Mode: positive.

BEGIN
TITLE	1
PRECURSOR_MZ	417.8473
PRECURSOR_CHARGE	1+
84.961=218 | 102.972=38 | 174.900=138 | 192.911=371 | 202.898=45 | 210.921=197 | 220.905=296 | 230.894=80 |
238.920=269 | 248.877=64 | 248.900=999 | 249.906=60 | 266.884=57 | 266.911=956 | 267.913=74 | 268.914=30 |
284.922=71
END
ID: Likely inorganic or metal-containing ion. It comes off at 7.9 min.

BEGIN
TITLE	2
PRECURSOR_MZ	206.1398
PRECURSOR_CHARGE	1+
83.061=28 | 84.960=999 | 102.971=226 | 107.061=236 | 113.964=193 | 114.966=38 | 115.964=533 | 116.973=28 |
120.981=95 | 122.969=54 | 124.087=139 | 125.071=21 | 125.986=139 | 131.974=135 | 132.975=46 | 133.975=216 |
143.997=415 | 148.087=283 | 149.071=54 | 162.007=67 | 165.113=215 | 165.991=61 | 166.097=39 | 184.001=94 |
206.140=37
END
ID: The ion is C10H16N5+. This scan alone may not settle the call. Much of the strong signal is not assigned to this ion. It comes off at 7.9 min.

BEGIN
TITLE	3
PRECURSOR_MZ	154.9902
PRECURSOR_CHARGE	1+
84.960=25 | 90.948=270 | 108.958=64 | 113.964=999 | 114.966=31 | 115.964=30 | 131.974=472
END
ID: Likely inorganic or metal-containing ion. It comes off at 7.9 min.

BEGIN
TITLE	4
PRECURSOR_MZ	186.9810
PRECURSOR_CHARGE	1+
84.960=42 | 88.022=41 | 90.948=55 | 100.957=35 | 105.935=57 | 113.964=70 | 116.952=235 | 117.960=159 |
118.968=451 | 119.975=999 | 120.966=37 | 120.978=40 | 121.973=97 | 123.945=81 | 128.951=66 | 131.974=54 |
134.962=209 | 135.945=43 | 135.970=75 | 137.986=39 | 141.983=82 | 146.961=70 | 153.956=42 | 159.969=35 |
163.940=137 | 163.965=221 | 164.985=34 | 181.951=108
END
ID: Likely inorganic or metal-containing ion. It comes off at 7.9 min.

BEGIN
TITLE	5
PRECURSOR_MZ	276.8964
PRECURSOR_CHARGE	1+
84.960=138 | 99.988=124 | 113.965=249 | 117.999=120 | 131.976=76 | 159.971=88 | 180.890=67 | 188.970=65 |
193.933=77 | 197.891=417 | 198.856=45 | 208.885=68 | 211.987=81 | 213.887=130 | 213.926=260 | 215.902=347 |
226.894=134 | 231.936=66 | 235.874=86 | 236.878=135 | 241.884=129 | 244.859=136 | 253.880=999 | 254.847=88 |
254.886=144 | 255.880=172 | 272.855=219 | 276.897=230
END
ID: Likely inorganic or metal-containing ion. It comes off at 7.9 min.

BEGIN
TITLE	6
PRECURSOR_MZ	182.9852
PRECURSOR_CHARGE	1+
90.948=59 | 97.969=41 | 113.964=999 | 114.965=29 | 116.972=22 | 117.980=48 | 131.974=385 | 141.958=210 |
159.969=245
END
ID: Likely inorganic or metal-containing ion. It comes off at 7.9 min.

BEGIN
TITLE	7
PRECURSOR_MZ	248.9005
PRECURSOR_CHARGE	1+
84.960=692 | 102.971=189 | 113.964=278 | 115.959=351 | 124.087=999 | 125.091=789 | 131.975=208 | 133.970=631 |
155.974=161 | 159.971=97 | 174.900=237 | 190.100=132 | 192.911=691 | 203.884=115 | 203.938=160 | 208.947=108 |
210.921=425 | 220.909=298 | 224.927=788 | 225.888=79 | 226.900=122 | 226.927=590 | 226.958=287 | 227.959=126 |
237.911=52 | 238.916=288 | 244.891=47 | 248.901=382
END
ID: Likely inorganic or metal-containing ion. It comes off at 7.9 min.

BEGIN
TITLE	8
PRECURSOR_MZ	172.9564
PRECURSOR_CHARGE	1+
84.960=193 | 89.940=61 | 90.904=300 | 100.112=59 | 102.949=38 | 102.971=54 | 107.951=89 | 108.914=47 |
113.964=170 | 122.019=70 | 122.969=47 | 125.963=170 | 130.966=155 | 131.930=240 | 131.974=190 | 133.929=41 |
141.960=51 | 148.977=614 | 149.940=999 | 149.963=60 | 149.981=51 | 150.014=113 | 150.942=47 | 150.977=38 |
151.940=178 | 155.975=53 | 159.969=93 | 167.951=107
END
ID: Likely inorganic or metal-containing ion. It comes off at 7.9 min.

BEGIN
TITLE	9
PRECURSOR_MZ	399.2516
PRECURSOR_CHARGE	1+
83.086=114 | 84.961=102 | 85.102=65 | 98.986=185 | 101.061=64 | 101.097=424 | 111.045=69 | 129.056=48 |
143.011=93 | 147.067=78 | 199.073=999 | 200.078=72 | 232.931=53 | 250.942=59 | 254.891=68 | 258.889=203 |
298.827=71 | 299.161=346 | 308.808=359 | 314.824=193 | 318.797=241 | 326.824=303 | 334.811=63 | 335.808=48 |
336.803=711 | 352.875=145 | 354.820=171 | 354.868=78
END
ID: Ion formula probably C18H40O7P+. This scan alone may not settle the call. Much of the strong signal is not assigned to this ion. It comes off at 7.9 min.

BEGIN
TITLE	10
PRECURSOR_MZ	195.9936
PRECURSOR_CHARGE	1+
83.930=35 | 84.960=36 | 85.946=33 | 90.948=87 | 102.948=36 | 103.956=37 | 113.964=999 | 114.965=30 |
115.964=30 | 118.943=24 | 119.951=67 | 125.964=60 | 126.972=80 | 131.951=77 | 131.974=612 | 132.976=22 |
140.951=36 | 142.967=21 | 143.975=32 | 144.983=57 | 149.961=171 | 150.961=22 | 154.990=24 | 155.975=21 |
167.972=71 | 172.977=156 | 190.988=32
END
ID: Likely inorganic or metal-containing ion. It comes off at 7.9 min.

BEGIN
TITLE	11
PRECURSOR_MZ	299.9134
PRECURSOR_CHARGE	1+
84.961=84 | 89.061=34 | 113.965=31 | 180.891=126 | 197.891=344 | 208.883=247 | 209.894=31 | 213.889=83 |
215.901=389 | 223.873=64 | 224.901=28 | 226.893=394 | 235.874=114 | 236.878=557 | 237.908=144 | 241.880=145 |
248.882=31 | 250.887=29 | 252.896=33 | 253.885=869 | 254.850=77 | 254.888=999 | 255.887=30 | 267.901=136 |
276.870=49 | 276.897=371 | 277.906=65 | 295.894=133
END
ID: Likely inorganic or metal-containing ion. It comes off at 7.9 min.

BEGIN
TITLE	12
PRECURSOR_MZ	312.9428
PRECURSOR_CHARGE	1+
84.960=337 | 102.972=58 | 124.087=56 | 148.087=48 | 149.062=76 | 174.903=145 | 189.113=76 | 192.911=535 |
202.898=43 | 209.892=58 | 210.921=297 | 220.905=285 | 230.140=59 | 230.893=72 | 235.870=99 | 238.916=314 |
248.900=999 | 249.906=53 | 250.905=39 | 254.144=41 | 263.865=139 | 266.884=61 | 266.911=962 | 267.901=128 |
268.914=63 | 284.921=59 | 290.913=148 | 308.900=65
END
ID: Likely inorganic or metal-containing ion. It comes off at 7.9 min.

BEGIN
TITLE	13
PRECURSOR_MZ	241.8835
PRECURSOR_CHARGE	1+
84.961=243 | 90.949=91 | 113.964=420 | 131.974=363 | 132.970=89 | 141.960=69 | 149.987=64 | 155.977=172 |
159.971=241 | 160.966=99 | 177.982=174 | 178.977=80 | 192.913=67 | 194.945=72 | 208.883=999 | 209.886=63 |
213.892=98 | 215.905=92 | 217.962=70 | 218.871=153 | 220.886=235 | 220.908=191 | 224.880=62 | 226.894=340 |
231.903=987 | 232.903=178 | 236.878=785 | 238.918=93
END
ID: Likely inorganic or metal-containing ion. It comes off at 7.9 min.

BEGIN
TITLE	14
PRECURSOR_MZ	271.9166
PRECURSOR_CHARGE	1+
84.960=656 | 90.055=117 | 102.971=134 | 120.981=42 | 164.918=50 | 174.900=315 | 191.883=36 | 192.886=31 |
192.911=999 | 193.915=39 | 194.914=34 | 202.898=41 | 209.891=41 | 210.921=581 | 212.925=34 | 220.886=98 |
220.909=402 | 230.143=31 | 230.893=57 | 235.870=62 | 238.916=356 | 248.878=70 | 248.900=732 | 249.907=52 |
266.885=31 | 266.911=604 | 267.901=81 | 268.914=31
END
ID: Likely inorganic or metal-containing ion. It comes off at 8.0 min.

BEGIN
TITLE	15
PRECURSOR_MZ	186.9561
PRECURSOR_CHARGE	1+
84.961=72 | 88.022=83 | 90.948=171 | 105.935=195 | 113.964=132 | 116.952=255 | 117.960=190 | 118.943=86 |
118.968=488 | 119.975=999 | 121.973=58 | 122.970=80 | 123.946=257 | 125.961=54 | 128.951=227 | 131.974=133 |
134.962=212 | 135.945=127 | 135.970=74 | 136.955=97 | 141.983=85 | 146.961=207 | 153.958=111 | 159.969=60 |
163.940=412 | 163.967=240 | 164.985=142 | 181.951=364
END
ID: Likely inorganic or metal-containing ion. It comes off at 8.0 min.

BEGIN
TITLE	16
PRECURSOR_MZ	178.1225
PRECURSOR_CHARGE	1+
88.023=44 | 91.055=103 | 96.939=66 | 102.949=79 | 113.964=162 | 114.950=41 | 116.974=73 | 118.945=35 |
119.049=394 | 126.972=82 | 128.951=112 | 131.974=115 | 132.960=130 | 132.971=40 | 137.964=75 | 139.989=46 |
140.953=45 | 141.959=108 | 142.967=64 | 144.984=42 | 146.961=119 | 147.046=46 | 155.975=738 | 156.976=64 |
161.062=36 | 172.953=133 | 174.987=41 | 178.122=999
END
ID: Ion formula probably C11H16NO+. Much of the strong signal is not assigned to this ion. It comes off at 8.0 min.

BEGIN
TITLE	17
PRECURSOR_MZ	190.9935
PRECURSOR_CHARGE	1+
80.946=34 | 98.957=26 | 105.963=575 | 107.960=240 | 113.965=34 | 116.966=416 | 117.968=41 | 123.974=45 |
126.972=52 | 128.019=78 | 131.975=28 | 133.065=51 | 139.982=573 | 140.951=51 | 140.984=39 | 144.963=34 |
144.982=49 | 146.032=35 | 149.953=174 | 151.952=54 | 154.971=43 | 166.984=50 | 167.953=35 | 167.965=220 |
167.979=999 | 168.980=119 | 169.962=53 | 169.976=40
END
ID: Likely inorganic or metal-containing ion. It comes off at 8.0 min.

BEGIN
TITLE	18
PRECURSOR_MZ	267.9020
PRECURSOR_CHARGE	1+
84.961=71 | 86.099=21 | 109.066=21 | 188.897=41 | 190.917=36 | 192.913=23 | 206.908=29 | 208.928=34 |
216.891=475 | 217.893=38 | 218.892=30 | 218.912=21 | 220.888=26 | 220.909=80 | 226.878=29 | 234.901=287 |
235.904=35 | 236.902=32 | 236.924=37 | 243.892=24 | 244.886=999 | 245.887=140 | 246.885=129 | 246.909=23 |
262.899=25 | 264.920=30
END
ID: Likely inorganic or metal-containing ion. It comes off at 8.0 min.

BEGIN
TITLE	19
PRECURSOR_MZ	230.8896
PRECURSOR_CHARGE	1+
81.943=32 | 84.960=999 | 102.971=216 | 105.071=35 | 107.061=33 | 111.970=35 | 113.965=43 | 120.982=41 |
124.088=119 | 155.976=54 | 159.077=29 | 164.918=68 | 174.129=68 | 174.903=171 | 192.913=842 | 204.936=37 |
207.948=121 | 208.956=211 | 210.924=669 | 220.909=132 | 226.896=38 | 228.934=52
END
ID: Likely inorganic or metal-containing ion. It comes off at 8.0 min.

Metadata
Listed for the study as a whole: Homo sapiens, environmental samples
Mass spectrometer: Orbitrap (Q-Exactive)
Study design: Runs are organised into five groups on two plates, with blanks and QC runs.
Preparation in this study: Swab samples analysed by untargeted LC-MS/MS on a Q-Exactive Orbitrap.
Material: swab
